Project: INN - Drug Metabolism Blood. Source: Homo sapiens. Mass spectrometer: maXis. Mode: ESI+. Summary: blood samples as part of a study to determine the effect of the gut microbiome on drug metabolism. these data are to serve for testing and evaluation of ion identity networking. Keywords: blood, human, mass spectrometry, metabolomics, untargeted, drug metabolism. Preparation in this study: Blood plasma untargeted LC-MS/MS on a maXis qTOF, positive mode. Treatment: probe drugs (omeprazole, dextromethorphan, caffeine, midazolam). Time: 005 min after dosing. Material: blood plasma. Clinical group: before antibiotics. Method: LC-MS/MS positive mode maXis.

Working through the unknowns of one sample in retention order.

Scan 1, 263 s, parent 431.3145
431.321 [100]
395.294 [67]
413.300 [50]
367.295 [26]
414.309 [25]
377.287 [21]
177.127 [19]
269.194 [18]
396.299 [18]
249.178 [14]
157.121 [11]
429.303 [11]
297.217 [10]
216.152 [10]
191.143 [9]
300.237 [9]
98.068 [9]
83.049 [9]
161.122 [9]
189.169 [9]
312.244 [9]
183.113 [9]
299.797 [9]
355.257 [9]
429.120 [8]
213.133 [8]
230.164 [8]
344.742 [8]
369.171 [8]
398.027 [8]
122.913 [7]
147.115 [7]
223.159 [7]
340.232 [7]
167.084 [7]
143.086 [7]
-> Tentative composition C27H43O4+.

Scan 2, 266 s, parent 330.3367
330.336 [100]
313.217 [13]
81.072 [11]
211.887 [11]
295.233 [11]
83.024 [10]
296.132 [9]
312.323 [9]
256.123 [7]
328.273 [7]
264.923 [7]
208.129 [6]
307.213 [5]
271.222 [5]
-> Tentative composition C20H44NO2+. This scan alone may not settle the call.

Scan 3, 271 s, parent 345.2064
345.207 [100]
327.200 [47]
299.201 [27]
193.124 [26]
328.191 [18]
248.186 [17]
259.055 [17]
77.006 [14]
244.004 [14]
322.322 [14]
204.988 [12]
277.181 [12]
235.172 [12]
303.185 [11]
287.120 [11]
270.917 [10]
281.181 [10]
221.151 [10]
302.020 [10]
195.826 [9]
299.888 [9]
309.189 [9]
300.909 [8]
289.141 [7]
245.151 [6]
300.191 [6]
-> Ion C21H29O4+, likely [M+H]+ of C21H28O4; structure open.

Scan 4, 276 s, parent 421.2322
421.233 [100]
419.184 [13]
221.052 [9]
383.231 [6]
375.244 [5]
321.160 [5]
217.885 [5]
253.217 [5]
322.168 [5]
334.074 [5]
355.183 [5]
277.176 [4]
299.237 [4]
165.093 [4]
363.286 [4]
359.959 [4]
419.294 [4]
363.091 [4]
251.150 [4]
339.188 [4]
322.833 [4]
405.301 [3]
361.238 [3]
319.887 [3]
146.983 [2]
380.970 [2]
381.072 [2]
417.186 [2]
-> Tentative composition C18H39NaO7P+.

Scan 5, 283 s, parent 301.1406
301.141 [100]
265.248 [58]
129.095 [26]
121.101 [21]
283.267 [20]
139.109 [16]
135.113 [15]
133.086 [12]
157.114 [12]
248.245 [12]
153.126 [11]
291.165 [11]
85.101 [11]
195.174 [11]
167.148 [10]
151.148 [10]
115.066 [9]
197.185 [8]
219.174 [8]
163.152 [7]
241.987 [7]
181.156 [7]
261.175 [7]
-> Tentative composition C16H22NaO4+. This scan alone may not settle the call.

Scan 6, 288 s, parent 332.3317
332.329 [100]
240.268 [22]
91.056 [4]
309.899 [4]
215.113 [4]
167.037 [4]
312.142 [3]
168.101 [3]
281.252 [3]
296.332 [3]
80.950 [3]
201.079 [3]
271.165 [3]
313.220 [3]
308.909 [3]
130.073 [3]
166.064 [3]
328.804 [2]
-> Benzyl-dimethyl-tetradecylammonium, CCCCCCCCCCCCCC[N+](C)(C)Cc1ccccc1 or a close isomer (C23H42N, [M]+).

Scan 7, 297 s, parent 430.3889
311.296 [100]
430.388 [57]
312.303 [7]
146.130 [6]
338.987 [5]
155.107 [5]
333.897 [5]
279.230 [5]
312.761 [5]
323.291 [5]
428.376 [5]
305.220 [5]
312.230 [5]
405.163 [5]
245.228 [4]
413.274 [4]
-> Tentative composition C25H52NO4+.
Fragment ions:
m/z 155.107 C9H15O2+
m/z 311.296 C20H39O2+
m/z 430.388 precursor

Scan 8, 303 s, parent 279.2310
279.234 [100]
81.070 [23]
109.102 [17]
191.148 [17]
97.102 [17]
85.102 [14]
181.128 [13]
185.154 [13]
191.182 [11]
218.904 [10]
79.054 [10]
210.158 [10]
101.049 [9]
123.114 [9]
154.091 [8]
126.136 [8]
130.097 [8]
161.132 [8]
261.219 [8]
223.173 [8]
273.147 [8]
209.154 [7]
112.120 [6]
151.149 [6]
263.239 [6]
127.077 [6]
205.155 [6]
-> Tentative composition C18H31O2+.
